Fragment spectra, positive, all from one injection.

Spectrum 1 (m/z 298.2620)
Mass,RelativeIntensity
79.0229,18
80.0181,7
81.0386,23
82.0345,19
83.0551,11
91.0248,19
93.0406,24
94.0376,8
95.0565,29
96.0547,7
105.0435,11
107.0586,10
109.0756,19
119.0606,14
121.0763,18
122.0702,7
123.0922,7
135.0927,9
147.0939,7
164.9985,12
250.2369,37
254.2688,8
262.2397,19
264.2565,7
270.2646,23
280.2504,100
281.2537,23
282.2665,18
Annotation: Losses from the precursor: H2O to 280.2504, 2 H2O to 262.2397. Small ions: 123.0922 C7H11N2+. Retention 4.7 min.

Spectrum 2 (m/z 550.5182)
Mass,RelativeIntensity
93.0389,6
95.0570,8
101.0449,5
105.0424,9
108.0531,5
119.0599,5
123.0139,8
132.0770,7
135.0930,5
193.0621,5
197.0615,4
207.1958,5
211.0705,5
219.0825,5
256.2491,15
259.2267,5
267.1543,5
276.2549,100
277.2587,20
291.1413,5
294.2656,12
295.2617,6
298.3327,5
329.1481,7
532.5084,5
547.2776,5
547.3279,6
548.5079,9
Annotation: Ranked ion formulas (unconfirmed): C35H68NO3+, score 0.60. If right, neutral C35H67NO3, [M+H]+. Under C35H68NO3+: peaks explained: 295.2617 C19H35O2+, 276.2549 C15H34NO3+, 259.2267 C15H31O3+. Retention 8.0 min.

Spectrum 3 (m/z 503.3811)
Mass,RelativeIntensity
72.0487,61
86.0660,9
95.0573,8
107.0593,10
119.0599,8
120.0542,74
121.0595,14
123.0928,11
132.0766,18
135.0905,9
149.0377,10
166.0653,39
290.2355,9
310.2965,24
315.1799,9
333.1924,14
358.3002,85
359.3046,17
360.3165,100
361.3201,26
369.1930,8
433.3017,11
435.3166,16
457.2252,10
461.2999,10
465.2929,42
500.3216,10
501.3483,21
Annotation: Losses from the precursor: C5H8 to 435.3166. Small ions: 119.0599 C7H7N2+. Retention 6.2 min.

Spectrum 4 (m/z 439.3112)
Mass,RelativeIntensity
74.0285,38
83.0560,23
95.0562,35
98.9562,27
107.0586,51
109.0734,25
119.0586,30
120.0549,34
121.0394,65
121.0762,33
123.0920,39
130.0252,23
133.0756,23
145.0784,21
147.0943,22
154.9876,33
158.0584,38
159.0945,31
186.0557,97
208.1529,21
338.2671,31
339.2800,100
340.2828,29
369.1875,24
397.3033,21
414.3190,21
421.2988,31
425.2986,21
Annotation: Losses from the precursor: H2O to 421.2988. Small ions: 123.0920 C7H11N2+, 121.0762 C7H9N2+, 120.0549 C6H6N3+. Retention 5.3 min.

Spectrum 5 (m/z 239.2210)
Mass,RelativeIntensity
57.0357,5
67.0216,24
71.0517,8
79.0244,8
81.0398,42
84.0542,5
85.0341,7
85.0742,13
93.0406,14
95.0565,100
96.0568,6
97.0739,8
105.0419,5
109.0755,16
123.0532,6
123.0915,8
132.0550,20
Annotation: Small ions: 123.0915 C7H11N2+, 109.0755 C6H9N2+. Retention 6.2 min.

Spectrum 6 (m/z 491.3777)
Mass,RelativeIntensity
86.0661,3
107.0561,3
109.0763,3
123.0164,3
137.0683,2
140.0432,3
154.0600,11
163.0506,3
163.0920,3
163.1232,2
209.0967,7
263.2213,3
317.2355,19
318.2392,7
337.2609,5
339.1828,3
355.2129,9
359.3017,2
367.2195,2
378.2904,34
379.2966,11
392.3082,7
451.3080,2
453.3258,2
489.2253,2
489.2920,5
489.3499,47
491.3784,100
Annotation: Small ions: 163.1232 C10H15N2+, 109.0763 C6H9N2+. Retention 6.2 min.

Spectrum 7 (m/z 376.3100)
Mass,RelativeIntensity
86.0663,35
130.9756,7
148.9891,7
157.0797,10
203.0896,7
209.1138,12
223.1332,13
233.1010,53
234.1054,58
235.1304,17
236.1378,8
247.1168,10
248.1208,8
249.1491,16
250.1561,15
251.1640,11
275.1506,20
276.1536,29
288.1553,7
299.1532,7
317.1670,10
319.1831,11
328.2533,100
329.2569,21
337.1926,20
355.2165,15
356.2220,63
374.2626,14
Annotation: No annotation. Retention 5.7 min.

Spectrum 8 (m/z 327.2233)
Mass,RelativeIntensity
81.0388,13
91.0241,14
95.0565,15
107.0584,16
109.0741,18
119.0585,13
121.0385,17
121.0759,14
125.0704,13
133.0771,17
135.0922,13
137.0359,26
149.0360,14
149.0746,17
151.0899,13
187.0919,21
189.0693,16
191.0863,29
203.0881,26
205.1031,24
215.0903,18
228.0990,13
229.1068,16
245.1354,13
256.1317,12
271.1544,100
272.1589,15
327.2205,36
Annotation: Small ions: 121.0759 C7H9N2+. Retention 4.9 min.

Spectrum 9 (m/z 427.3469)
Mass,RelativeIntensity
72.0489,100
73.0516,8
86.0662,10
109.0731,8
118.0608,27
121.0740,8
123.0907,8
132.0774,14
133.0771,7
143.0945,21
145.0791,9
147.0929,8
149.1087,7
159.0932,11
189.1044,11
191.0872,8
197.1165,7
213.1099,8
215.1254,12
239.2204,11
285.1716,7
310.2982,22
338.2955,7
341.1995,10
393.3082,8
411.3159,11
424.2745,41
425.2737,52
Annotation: Not annotated. Retention 5.9 min.

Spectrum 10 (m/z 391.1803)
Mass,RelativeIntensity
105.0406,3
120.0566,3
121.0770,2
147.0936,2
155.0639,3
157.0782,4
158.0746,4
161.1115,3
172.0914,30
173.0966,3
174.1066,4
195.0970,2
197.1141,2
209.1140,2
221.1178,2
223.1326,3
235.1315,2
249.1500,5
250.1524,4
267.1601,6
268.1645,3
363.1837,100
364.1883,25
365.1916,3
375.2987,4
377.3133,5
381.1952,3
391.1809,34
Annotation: Losses from the precursor: CO to 363.1837. Ranked ion formulas (unconfirmed): C19H27N4O3S+, score 0.11. Retention 6.2 min.

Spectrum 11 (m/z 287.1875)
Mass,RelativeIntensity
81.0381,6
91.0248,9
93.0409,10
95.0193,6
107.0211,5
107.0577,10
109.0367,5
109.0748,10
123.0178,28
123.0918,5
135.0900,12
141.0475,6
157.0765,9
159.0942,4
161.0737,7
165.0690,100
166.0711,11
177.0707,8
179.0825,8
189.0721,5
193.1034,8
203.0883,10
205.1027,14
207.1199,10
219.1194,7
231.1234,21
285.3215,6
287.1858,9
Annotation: Losses from the precursor: C4H8 to 231.1234. Small ions: 157.0765 C10H9N2+, 123.0918 C7H11N2+. Ranked ion formulas (unconfirmed): C16H23N4O+, score 0.11. Retention 5.5 min.

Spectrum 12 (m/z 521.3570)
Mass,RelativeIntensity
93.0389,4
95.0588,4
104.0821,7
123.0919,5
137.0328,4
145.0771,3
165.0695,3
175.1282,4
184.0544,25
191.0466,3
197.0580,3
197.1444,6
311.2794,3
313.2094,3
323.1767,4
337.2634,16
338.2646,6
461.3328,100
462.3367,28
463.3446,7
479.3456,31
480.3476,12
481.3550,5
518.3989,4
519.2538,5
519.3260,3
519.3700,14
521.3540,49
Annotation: Losses from the precursor: C2H2O to 479.3456, C2H4O2 to 461.3328. Peaks explained: 461.3328 C25H46N2NaO4+, 137.0328 C4H6N2NaO2+, 123.0919 C7H11N2+. Ion formula probably C27H50N2NaO6+. Retention 6.6 min.

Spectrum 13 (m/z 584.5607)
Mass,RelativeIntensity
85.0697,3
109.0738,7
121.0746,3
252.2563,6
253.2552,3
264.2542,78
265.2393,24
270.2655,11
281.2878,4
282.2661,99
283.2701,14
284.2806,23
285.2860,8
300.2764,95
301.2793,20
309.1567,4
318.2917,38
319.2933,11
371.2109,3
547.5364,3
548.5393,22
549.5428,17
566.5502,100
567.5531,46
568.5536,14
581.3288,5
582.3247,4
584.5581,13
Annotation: Losses from the precursor: H2O to 566.5502, 2 H2O to 548.5393. Retention 8.4 min.

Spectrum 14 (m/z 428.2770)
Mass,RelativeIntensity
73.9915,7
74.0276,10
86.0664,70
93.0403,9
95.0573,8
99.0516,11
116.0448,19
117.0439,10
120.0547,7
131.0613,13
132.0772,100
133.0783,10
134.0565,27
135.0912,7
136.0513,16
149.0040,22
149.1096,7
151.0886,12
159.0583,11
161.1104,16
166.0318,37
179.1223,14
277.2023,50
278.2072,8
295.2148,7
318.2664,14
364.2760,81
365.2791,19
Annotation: Small ions: 135.0912 C8H11N2+, 117.0439 C7H5N2+. Retention 5.2 min.

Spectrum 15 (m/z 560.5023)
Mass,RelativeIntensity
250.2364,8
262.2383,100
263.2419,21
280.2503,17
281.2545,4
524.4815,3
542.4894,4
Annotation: Ranked ion formulas (unconfirmed): C36H66NO3+, score 0.60. If right, neutral C36H65NO3, [M+H]+. Retention 7.5 min.

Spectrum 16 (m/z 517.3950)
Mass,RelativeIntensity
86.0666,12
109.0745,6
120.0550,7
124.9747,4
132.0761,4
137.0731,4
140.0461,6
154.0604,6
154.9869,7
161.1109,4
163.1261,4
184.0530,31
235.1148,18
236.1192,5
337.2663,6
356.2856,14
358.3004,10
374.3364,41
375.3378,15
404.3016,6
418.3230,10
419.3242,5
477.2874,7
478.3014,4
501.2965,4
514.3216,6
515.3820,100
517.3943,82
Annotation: Small ions: 154.0604 C6H8N3O2+, 120.0550 C6H6N3+. Retention 6.3 min.

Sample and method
Organism or sample type: Coprinellus micaceus
Mass spectrometer: impact HD
Sample: extract: methanol; material: mushroom fruiting body tissue; setting: wild collected, mushroom festival, rural
Study: Mount Pisgah Mushrooms 2019 Samples
